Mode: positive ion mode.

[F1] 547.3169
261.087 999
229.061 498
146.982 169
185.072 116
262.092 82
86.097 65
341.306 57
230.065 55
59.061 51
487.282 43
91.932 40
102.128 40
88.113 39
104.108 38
Low-mass fragments fit 86.097 C5H12N+, 59.061 C2H7N2+. Formula: undetermined. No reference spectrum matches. tR 280 s.

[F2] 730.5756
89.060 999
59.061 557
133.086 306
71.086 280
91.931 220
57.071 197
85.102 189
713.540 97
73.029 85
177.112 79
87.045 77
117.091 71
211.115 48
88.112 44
Low-mass fragments fit 89.060 C4H9O2+, 87.045 C4H7O2+, 85.102 C6H13+, 73.029 C3H5O2+, 71.086 C5H11+, 59.061 C2H7N2+, 57.071 C4H9+. Formula: undetermined. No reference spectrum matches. tR 307 s.

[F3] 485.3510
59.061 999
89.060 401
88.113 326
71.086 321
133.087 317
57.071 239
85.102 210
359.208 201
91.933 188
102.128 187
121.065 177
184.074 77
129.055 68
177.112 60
Ion formula C27H49O7+; adduct and structure open. Estimated probability 0.96. tR 201 s.
Annotated peaks: 359.208 = C18H31O7+; 129.055 = C6H9O3+; 121.065 = C8H9O+; 85.102 = C6H13+; 71.086 = C5H11+; 57.071 = C4H9+

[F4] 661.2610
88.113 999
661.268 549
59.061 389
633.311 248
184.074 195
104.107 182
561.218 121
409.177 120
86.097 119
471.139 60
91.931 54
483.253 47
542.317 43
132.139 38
Low-mass fragments fit 104.107 C5H14NO+, 88.113 C5H14N+, 86.097 C5H12N+, 59.061 C2H7N2+. Formula: undetermined. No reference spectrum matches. tR 200 s.

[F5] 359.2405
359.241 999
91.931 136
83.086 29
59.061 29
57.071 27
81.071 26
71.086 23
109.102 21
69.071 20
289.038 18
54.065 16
Ion formula C17H36NaO6+; adduct and structure open. This ion alone may not settle the call. tR 200 s.

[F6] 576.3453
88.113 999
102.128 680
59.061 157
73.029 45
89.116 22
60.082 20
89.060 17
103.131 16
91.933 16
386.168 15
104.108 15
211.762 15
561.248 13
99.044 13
Low-mass fragments fit 102.128 C6H16N+, 88.113 C5H14N+, 59.061 C2H7N2+. Formula: undetermined. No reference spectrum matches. tR 207 s.

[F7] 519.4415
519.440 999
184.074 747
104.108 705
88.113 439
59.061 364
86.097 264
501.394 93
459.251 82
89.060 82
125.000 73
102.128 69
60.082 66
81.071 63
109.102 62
Low-mass fragments fit 109.102 C8H13+, 104.108 C5H14NO+, 102.128 C6H16N+, 89.060 C4H9O2+, 88.113 C5H14N+, 86.097 C5H12N+, 81.071 C6H9+, 60.082 C3H10N+, 59.061 C2H7N2+. Formula: undetermined. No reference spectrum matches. tR 266 s.

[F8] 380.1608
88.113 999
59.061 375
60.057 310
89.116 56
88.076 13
Ion formula probably C18H23FN3O5+. This ion alone may not settle the call. Estimated probability 0.86. tR 99 s.
Annotated peaks: 88.113 = C5H14N+; 59.061 = C2H7N2+

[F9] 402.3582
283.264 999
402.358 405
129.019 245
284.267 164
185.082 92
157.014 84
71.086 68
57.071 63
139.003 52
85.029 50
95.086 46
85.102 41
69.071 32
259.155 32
Ion formula probably C23H48NO4+. Estimated probability 0.76. tR 243 s.
Structure candidates for C23H48NO4 [M]+, most likely first: 2-hexadecanoyloxyethyl-bis(2-hydroxyethyl)-methylazanium, CCCCCCCCCCCCCCCC(=O)OCC[N+](C)(CCO)CCO, p=30%; something else, p=70%
Annotated peaks: 402.358 = precursor; 283.264 = C18H35O2+; 95.086 = C7H11+; 85.102 = C6H13+; 85.029 = C4H5O2+; 71.086 = C5H11+; 57.071 = C4H9+

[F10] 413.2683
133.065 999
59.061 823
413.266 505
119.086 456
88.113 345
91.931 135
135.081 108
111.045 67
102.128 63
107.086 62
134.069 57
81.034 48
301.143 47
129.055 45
[M+Na]+ of C24H38O4; a weak lead is 7alpha-hydroxy-3-oxo-5beta-cholan-24-oate, CC(CCC(=O)O)C1CCC2C3C(O)CC4CC(=O)CCC4(C)C3CCC12C or something close to it. A better scan would help confirm this. Estimated probability 0.51. tR 153 s.
Structure candidates for C24H38O4 [M+Na]+, most likely first: 7alpha-hydroxy-3-oxo-5beta-cholan-24-oate, CC(CCC(=O)O)C1CCC2C3C(O)CC4CC(=O)CCC4(C)C3CCC12C, p=19%; CC(CCC(=O)O)C1CCC2C3CC(=O)C4CC(O)CCC4(C)C3CCC12C, p=12%; Apocholic acid, CC(CCC(=O)O)C1CCC2=C3CCC4CC(O)CCC4(C)C3CC(O)C21C, p=10%; 3beta-Hydroxy-11-oxo-5beta-cholan-24-oic Acid, CC(CCC(=O)O)C1CCC2C3CCC4CC(O)CCC4(C)C3C(=O)CC12C, p=5%; something else, p=54%
Annotated peaks: 413.266 = precursor; 301.143 = C16H22NaO4+; 135.081 = C9H11O+; 133.065 = C9H9O+; 129.055 = C6H9O3+; 119.086 = C9H11+; 111.045 = C6H7O2+; 107.086 = C8H11+; 81.034 = C5H5O+

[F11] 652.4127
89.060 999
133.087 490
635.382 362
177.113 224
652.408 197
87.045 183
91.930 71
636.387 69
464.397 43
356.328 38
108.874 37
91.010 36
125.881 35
[M+NH4]+ of C28H58O15, probably HO-PEG14-OH, OCCOCCOCCOCCOCCOCCOCCOCCOCCOCCOCCOCCOCCOCCO. Class: Organooxygen compounds. Estimated probability 0.83. tR 104 s.
Structure candidates for C28H58O15 [M+NH4]+, most likely first: HO-PEG14-OH, OCCOCCOCCOCCOCCOCCOCCOCCOCCOCCOCCOCCOCCOCCO, p=83%; something else, p=17%
Annotated peaks: 652.408 = precursor; 464.397 = C25H54NO6+; 177.113 = C8H17O4+; 133.087 = C6H13O3+; 89.060 = C4H9O2+; 87.045 = C4H7O2+

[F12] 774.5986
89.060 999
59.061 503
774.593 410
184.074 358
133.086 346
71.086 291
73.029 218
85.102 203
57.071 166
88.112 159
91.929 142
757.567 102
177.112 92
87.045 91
Low-mass fragments fit 89.060 C4H9O2+, 88.112 C5H14N+, 87.045 C4H7O2+, 85.102 C6H13+, 73.029 C3H5O2+, 71.086 C5H11+, 59.061 C2H7N2+, 57.071 C4H9+. Formula: undetermined. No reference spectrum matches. tR 303 s.

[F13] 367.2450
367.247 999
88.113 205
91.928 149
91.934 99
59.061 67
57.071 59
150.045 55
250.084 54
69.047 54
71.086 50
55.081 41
Low-mass fragments fit 88.113 C5H14N+, 71.086 C5H11+, 59.061 C2H7N2+, 57.071 C4H9+. Formula: undetermined. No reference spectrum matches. tR 250 s.

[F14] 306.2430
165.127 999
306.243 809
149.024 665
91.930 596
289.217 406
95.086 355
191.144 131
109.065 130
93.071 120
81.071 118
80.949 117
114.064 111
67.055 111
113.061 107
Ion formula probably C19H32NO2+. Estimated probability 0.90. tR 184 s.
Annotated peaks: 306.243 = precursor; 289.217 = C19H29O2+ (NH3 lost); 191.144 = C13H19O+; 165.127 = C11H17O+; 113.061 = C6H9O2+; 109.065 = C7H9O+; 95.086 = C7H11+; 93.071 = C7H9+; 81.071 = C6H9+; 67.055 = C5H7+

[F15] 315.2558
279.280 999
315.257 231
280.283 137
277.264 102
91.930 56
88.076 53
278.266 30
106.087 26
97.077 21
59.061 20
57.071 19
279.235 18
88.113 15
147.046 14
Mass differences fit HCl to 279.280. Low-mass fragments fit 88.076 C4H10NO+. Formula: undetermined. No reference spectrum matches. tR 191 s.

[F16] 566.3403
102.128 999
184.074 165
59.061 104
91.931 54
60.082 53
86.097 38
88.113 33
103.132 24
Low-mass fragments fit 102.128 C6H16N+, 60.082 C3H10N+, 59.061 C2H7N2+. Formula: undetermined. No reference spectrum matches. tR 259 s.

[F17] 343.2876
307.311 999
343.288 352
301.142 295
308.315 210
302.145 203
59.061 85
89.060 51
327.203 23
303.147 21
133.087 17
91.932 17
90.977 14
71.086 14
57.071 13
Mass differences fit HCl to 307.311. Low-mass fragments fit 89.060 C4H9O2+, 59.061 C2H7N2+. Formula: undetermined. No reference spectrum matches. tR 224 s.

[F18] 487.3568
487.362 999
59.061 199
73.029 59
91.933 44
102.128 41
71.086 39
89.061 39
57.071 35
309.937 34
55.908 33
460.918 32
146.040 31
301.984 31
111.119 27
Low-mass fragments fit 102.128 C6H16N+, 89.061 C4H9O2+, 73.029 C3H5O2+, 71.086 C5H11+, 59.061 C2H7N2+, 57.071 C4H9+. Ranked ion formulas (unconfirmed): C26H51N2O4S+ 0.15. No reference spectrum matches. tR 264 s.

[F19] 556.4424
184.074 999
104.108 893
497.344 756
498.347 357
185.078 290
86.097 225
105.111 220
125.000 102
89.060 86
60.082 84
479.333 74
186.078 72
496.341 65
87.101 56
Low-mass fragments fit 104.108 C5H14NO+, 89.060 C4H9O2+, 86.097 C5H12N+, 60.082 C3H10N+. Formula: undetermined. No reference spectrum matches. tR 233 s.

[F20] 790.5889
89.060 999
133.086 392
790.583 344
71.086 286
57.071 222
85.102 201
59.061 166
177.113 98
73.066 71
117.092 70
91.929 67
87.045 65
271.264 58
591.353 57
Ion C39H84NO14+, likely [M+NH4]+ of C39H80O14; structure open. Class: Organooxygen compounds. Estimated probability 0.86. tR 241 s.
Structure candidates for C39H80O14 [M+NH4]+, most likely first: CCCCCCCCCCCCCOCCOCCOCCOCCOCCOCCOCCOCCOCCOCCOCCOCCOCCO, p=26%; CC(C)CCCCCCCCCCOCCOCCOCCOCCOCCOCCOCCOCCOCCOCCOCCOCCOCCO, p=5%; something else, p=69%
Annotated peaks: 271.264 = C17H35O2+; 177.113 = C8H17O4+; 133.086 = C6H13O3+; 117.092 = C6H13O2+; 89.060 = C4H9O2+; 87.045 = C4H7O2+; 85.102 = C6H13+; 73.066 = C4H9O+; 71.086 = C5H11+; 57.071 = C4H9+

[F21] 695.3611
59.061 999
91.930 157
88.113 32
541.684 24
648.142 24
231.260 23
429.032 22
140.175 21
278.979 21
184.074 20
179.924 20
Ion formula probably C35H57N2O8P2+. This ion alone may not settle the call. Estimated probability 0.53. tR 269 s.
Annotated peaks: 59.061 = C2H7N2+

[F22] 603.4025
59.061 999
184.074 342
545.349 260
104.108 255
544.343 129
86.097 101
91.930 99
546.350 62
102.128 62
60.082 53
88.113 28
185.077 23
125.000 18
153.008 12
Low-mass fragments fit 104.108 C5H14NO+, 102.128 C6H16N+, 86.097 C5H12N+, 60.082 C3H10N+, 59.061 C2H7N2+. Ranked ion formulas (unconfirmed): C34H55N2O7+ 0.08. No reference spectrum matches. tR 191 s.

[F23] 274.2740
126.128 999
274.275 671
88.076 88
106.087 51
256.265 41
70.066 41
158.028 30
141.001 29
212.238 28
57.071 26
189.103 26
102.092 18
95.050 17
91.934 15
[M+H]+ of C16H35NO2; probably Lauryldiethanolamine, CCCCCCCCCCCCN(CCO)CCO or a near isomer. Estimated probability 0.81. tR 130 s.
Structure candidates, most likely first: Lauryldiethanolamine, CCCCCCCCCCCCN(CCO)CCO as [M+H]+, p=81%; Palmitic acid, CCCCCCCCCCCCCCCC(=O)O as [M+NH4]+, p=3%; something else, p=16%
Annotated peaks: 274.275 = precursor; 256.265 = C16H34NO+ (H2O lost); 126.128 = C8H16N+; 106.087 = C4H12NO2+; 88.076 = C4H10NO+; 70.066 = C4H8N+

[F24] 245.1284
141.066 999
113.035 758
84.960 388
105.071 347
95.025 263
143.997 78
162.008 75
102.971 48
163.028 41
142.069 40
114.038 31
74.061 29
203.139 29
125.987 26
[M+H]+ of C14H16N2O2, probably Etomidate, CCOC(=O)c1cncn1C(C)c1ccccc1. Class: Azoles. Estimated probability 0.89. tR 121 s.
Structure candidates for C14H16N2O2 [M+H]+, most likely first: Etomidate, CCOC(=O)c1cncn1C(C)c1ccccc1, p=89%; something else, p=11%
Annotated peaks: 141.066 = C6H9N2O2+; 113.035 = C4H5N2O2+; 105.071 = C8H9+; 95.025 = C4H3N2O+

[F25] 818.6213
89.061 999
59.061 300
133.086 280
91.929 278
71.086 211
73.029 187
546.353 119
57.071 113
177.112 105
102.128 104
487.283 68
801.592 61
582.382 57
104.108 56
Ion C41H88NO14+, likely [M+NH4]+ of C41H84O14; structure open. Class: Organooxygen compounds. Estimated probability 0.86. tR 300 s.
Structure candidates for C41H84O14 [M+NH4]+, most likely first: CCCCCCCCCCCCCCCOCCOCCOCCOCCOCCOCCOCCOCCOCCOCCOCCOCCOCCO, p=51%; something else, p=49%
Annotated peaks: 546.353 = C24H52NO12+; 177.112 = C8H17O4+; 133.086 = C6H13O3+; 89.061 = C4H9O2+; 73.029 = C3H5O2+; 71.086 = C5H11+; 57.071 = C4H9+

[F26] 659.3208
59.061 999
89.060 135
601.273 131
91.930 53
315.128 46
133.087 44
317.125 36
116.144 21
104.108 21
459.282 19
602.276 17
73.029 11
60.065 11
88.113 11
Low-mass fragments fit 89.060 C4H9O2+, 59.061 C2H7N2+. Formula: undetermined. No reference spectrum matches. tR 235 s.

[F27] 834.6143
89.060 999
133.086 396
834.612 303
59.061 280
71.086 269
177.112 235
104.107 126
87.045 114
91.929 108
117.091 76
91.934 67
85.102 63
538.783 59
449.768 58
[M+NH4]+ of C41H84O15; a weak lead is CCCCCCCCCCCCCOCCOCCOCCOCCOCCOCCOCCOCCOCCOCCOCCOCCOCCOCCO or something close to it. Class: Organooxygen compounds. Estimated probability 0.52. tR 239 s.
Structure candidates for C41H84O15 [M+NH4]+, most likely first: CCCCCCCCCCCCCOCCOCCOCCOCCOCCOCCOCCOCCOCCOCCOCCOCCOCCOCCO, p=41%; CC(C)CCCCCCCCCCOCCOCCOCCOCCOCCOCCOCCOCCOCCOCCOCCOCCOCCOCCO, p=13%; something else, p=46%
Annotated peaks: 834.612 = precursor; 177.112 = C8H17O4+; 133.086 = C6H13O3+; 117.091 = C6H13O2+; 89.060 = C4H9O2+; 87.045 = C4H7O2+; 85.102 = C6H13+; 71.086 = C5H11+

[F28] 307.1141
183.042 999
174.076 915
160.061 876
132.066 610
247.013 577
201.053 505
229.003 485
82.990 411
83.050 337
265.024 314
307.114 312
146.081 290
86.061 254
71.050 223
Ion C11H19N2O8+, likely [M+H]+ of C11H18N2O8; structure open. Class: Carboxylic acids and derivatives. Estimated probability 0.95. tR 92 s.
Structure candidates for C11H18N2O8 [M+H]+, most likely first: CC(C(=O)O)N(CCN(CC(=O)O)CC(=O)O)CC(=O)O, p=35%; CC(CN(CC(=O)O)CC(=O)O)N(CC(=O)O)CC(=O)O, p=9%; O=C(O)CN(CCCN(CC(=O)O)CC(=O)O)CC(=O)O, p=5%; something else, p=51%
Annotated peaks: 307.114 = precursor; 201.053 = C7H9N2O5+; 174.076 = C7H12NO4+; 160.061 = C6H10NO4+; 146.081 = C6H12NO3+; 132.066 = C5H10NO3+; 86.061 = C4H8NO+; 83.050 = C5H7O+; 71.050 = C4H7O+

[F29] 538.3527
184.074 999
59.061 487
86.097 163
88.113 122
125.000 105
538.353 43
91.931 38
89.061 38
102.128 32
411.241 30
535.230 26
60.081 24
Ion C26H53NO8P+, likely [M+H]+ of C26H52NO8P; structure open. Class: Glycerophospholipids. Estimated probability 0.71. tR 201 s.
Annotated peaks: 538.353 = precursor; 184.074 = C5H15NO4P+; 125.000 = C2H6O4P+; 88.113 = C5H14N+; 86.097 = C5H12N+

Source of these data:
Organism or sample type: Homo sapiens
Instrument: Q-Exactive
Preparation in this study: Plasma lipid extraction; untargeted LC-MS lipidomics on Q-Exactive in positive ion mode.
Method: positive mode LC-MS, Q-Exactive
Clinical group: early-stage lung cancer
Material: plasma
Title: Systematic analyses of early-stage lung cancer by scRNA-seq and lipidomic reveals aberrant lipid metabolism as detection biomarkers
